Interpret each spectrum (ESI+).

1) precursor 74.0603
56.050 (36, C3H6N+ (loss of H2O)), 57.034 (4, C3H5O+ (loss of NH3)), 57.045 (4), 57.053 (1), 58.029 (4, C2H4NO+ (loss of CH4)), 74.060 (100, C3H8NO+ (precursor))
-> Ion C3H8NO+, likely [M+H]+ of C3H7NO; structure open. Elutes at 290 s.
Possible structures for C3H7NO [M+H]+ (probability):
0.42 Aminoacetone, CC(=O)CN
0.06 Acetone oxime, CC(C)=NO
0.03 N-Methylacetamide, CNC(C)=O
0.03 3-Aminopropanal, NCCC=O
0.46 something else

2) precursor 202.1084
72.082 (5), 93.046 (6, C5H5N2+), 120.056 (12, C6H6N3+ (loss of C4H6N2)), 121.967 (6), 134.073 (6), 161.082 (100, C8H9N4+ (loss of C2H3N)), 162.088 (10), 179.093 (28), 181.003 (9), 202.109 (27, C10H12N5+ (precursor))
-> Tentative composition C10H12N5+. This scan alone may not settle the call. Elutes at 281 s.

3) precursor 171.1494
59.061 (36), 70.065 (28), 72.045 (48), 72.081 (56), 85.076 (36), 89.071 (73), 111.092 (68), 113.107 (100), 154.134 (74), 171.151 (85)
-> By mass alone: 113.107 C6H13N2+, 111.092 C6H11N2+, 89.071 C3H9N2O+, 85.076 C4H9N2+, 72.081 C4H10N+, 72.045 C3H6NO+, 70.065 C4H8N+, 59.061 C2H7N2+. Often a marker: 70.065 (proline immonium); isomers are possible. Formula: undetermined. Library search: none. Elutes at 315 s.

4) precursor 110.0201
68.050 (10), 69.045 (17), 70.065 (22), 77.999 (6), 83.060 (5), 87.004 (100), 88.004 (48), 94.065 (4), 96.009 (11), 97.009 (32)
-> Formula: undetermined. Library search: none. Elutes at 302 s.

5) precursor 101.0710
56.050 (7, C3H6N+ (loss of CH3NO)), 56.965 (9), 58.066 (5, C3H8N+ (loss of HNCO)), 59.061 (100, C2H7N2+ (loss of C2H2O)), 60.045 (28, C2H6NO+ (loss of C2H3N)), 72.081 (4), 79.018 (5), 83.060 (5, C4H7N2+ (loss of H2O)), 84.081 (3), 101.071 (14, C4H9N2O+ (precursor))
-> Ion C4H9N2O+, likely [M+H]+ of C4H8N2O; structure open. Elutes at 287 s.
Possible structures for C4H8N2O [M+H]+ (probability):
0.15 N-(1-aminoethenyl)acetamide, C=C(N)NC(C)=O
0.07 N-(methyliminomethyl)acetamide, CN=CNC(C)=O
0.78 something else

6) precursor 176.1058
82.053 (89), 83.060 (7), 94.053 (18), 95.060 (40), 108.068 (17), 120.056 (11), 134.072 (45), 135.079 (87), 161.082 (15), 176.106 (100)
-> Tentative composition C11H14NO+. This spectrum alone may not be enough to confirm it. Elutes at 286 s.

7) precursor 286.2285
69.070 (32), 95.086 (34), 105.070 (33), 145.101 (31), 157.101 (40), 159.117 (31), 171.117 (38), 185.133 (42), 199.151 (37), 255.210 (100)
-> By mass alone: 171.117 C13H15+, 159.117 C12H15+, 157.101 C12H13+, 145.101 C11H13+, 105.070 C8H9+, 95.086 C7H11+, 69.070 C5H9+. Formula: undetermined. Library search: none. Elutes at 308 s.

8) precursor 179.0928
68.050 (5, C4H6N+), 95.060 (23, C5H7N2+ (loss of C3H4N2O)), 96.056 (4), 97.076 (3), 110.071 (4, C5H8N3+ (loss of C3H3NO)), 120.056 (5, C6H6N3+ (loss of C2H5NO)), 137.082 (100, C6H9N4+ (loss of C2H2O)), 138.087 (7), 139.098 (4), 179.093 (17, C8H11N4O+ (precursor))
-> Ion C8H11N4O+, likely [M+H]+ of C8H10N4O; structure open. Elutes at 278 s.

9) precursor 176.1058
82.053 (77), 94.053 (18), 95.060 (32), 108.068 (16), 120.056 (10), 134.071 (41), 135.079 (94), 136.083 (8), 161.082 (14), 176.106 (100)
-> Tentative composition C11H14NO+. This scan alone may not settle the call. Elutes at 307 s.

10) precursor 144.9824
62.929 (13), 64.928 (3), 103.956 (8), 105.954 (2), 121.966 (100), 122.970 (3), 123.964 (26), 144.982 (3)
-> Likely inorganic or metal-containing ion. Elutes at 313 s.

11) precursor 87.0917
58.066 (5, C3H8N+ (loss of CH3N)), 59.061 (4, C2H7N2+ (loss of C2H4)), 60.045 (2), 70.065 (91, C4H8N+ (loss of NH3)), 71.049 (3), 71.069 (4), 87.092 (100, C4H11N2+ (precursor))
-> Tentatively Piperazine, C1CNCCN1 (C4H10N2, [M+H]+). Elutes at 289 s.
Possible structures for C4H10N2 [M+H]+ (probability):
0.70 Piperazine, C1CNCCN1
0.04 pyrrolidin-3-amine, NC1CCNC1
0.26 something else

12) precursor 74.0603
56.050 (40, C3H6N+ (loss of H2O)), 57.034 (5, C3H5O+ (loss of NH3)), 57.045 (4), 57.053 (2), 58.029 (4, C2H4NO+ (loss of CH4)), 74.060 (100, C3H8NO+ (precursor))
-> Ion C3H8NO+, likely [M+H]+ of C3H7NO; structure open. Elutes at 279 s.
Possible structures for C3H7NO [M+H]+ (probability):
0.42 Aminoacetone, CC(=O)CN
0.06 Acetone oxime, CC(C)=NO
0.03 N-Methylacetamide, CNC(C)=O
0.03 3-Aminopropanal, NCCC=O
0.46 something else

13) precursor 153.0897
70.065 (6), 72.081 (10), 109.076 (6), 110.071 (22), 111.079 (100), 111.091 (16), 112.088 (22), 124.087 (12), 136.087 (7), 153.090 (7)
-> Losses from the precursor: C2H2O to 111.079. By mass alone: 109.076 C6H9N2+, 72.081 C4H10N+. Formula: undetermined. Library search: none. Elutes at 305 s.

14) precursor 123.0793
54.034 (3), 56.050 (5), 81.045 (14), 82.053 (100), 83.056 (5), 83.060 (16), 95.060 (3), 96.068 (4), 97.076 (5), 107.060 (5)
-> By mass alone: 107.060 C6H7N2+, 83.060 C4H7N2+, 81.045 C4H5N2+. Formula: undetermined. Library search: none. Elutes at 306 s.

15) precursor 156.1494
72.081 (68, C4H10N+ (loss of C4H8N2)), 87.055 (31), 98.096 (65, C6H12N+ (loss of C2H6N2)), 110.071 (100), 111.092 (37, C6H11N2+ (loss of C2H7N)), 112.088 (41), 113.107 (47, C6H13N2+ (loss of C2H5N)), 114.103 (85, C5H12N3+ (loss of C3H6)), 139.125 (30), 140.084 (31)
-> Tentative composition C8H18N3+. Elutes at 281 s.

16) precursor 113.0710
54.034 (14, C3H4N+ (loss of C2H5NO)), 70.053 (12), 70.065 (48, C4H8N+ (loss of HNCO)), 71.061 (14, C3H7N2+ (loss of C2H2O)), 72.081 (32), 72.937 (13), 83.060 (100, C4H7N2+ (loss of CH2O)), 91.001 (22), 96.081 (39), 113.071 (17, C5H9N2O+ (precursor))
-> Ion C5H9N2O+, likely [M+H]+ of C5H8N2O; structure open. Elutes at 293 s.

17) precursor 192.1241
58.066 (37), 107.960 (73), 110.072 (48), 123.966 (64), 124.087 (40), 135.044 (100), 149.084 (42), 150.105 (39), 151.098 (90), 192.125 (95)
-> Tentative composition C9H14N5+. This scan alone may not settle the call. Elutes at 283 s.

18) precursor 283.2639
57.070 (100, C4H9+), 69.070 (66, C5H9+), 71.086 (67, C5H11+), 81.070 (66, C6H9+), 83.086 (73, C6H11+), 95.085 (74, C7H11+), 97.101 (52, C7H13+), 129.072 (56), 135.119 (51), 157.101 (55)
-> Likely the lipid FA 18:1 (C18H34O2, [M+H]+). Elutes at 284 s.

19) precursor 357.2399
81.071 (2, C6H9+), 83.086 (2, C6H11+), 95.086 (3, C7H11+), 109.101 (2, C8H13+), 121.102 (2, C9H13+), 165.000 (2), 185.011 (2), 245.119 (2), 355.137 (1), 357.240 (100, C21H34NaO3+ (precursor))
-> Tentative composition C21H34NaO3+. Elutes at 287 s.

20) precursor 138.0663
56.050 (18, C3H6N+ (loss of C3H2N2O)), 69.045 (17, C3H5N2+ (loss of C3H3NO)), 96.056 (21, C4H6N3+ (loss of C2H2O)), 97.076 (26), 98.071 (100), 99.055 (28, C4H7N2O+ (loss of C2HN)), 111.055 (63, C5H7N2O+ (loss of HCN)), 116.972 (39), 122.071 (66), 138.066 (47, C6H8N3O+ (precursor))
-> Tentative composition C6H8N3O+. Elutes at 285 s.

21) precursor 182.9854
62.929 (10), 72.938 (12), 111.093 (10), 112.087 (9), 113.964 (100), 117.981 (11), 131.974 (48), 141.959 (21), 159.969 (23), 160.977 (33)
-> Likely inorganic or metal-containing ion. Elutes at 286 s.

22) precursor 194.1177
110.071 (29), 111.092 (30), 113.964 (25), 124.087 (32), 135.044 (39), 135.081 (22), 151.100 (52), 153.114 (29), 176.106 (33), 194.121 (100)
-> Losses from the precursor: C3H9N to 135.044. By mass alone: 135.081 C9H11O+. Formula: undetermined. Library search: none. Elutes at 280 s.

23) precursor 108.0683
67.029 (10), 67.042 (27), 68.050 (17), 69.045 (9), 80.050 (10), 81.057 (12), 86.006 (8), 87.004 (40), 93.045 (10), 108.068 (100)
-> Losses from the precursor: HCN to 81.057. By mass alone: 93.045 C5H5N2+, 80.050 C5H6N+, 69.045 C3H5N2+, 68.050 C4H6N+, 67.029 C3H3N2+. Formula: undetermined. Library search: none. Elutes at 274 s.

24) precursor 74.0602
56.050 (38, C3H6N+ (loss of H2O)), 57.034 (4, C3H5O+ (loss of NH3)), 57.045 (4), 57.053 (2), 58.029 (4, C2H4NO+ (loss of CH4)), 74.060 (100, C3H8NO+ (precursor))
-> Ion C3H8NO+, likely [M+H]+ of C3H7NO; structure open. Elutes at 312 s.
Possible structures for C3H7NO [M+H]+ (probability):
0.42 Aminoacetone, CC(=O)CN
0.06 Acetone oxime, CC(C)=NO
0.03 N-Methylacetamide, CNC(C)=O
0.03 3-Aminopropanal, NCCC=O
0.46 something else

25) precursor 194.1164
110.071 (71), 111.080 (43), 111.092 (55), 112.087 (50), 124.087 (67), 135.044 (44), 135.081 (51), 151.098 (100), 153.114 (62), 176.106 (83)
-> Losses from the precursor: H2O to 176.106. By mass alone: 135.081 C9H11O+. Formula: undetermined. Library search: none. Elutes at 310 s.

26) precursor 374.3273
69.070 (53, C5H9+), 81.070 (77, C6H9+), 83.086 (60, C6H11+), 95.085 (90, C7H11+), 109.102 (50), 121.101 (78, C9H13+), 135.117 (71, C10H15+), 265.252 (85, C18H33O+), 335.166 (100), 339.289 (67, C21H39O3+ (loss of H2O + NH3))
-> Ion formula C21H44NO4+; adduct and structure open. Likely class: Glycerolipids. Elutes at 316 s.

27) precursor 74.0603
56.050 (36, C3H6N+ (loss of H2O)), 57.034 (3, C3H5O+ (loss of NH3)), 57.045 (3), 57.053 (2), 58.029 (4, C2H4NO+ (loss of CH4)), 74.060 (100, C3H8NO+ (precursor))
-> Ion C3H8NO+, likely [M+H]+ of C3H7NO; structure open. Elutes at 301 s.
Possible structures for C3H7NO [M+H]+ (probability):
0.42 Aminoacetone, CC(=O)CN
0.06 Acetone oxime, CC(C)=NO
0.03 N-Methylacetamide, CNC(C)=O
0.03 3-Aminopropanal, NCCC=O
0.46 something else

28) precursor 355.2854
67.055 (54, C5H7+), 81.070 (96, C6H9+), 95.085 (100, C7H11+), 109.101 (76, C8H13+), 121.101 (49, C9H13+), 123.117 (50, C9H15+), 245.226 (92, C18H29+), 263.237 (86, C18H31O+ (loss of C3H8O3)), 337.273 (66, C21H37O3+ (loss of H2O)), 355.284 (48, C21H39O4+ (precursor))
-> Ion C21H39O4+, likely [M+H]+ of C21H38O4; structure open. Elutes at 282 s.

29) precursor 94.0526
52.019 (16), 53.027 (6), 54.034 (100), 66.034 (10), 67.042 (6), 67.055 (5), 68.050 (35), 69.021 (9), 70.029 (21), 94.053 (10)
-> By mass alone: 66.034 C4H4N+, 54.034 C3H4N+, 52.019 C3H2N+. Formula: undetermined. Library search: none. Elutes at 312 s.

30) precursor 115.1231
55.055 (15, C4H7+ (loss of C2H8N2)), 56.050 (10, C3H6N+ (loss of C3H9N)), 70.065 (39, C4H8N+ (loss of C2H7N)), 72.081 (100, C4H10N+ (loss of C2H5N)), 73.076 (21, C3H9N2+ (loss of C3H6)), 74.060 (10), 75.056 (10), 97.076 (10), 98.060 (8), 98.096 (7, C6H12N+ (loss of NH3))
-> Ion C6H15N2+, likely [M+H]+ of C6H14N2; structure open. Elutes at 313 s.

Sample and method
Species: Mus musculus
MS platform: Q-Exactive
Preparation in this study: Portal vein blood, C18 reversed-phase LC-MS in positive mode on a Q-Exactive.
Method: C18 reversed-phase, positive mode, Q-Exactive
Medium: high-fat diet
Material: portal vein blood
Genotype: LDLR knockout
Dataset: Mouse Blood Metabolites
Keywords: Mouse, Blood
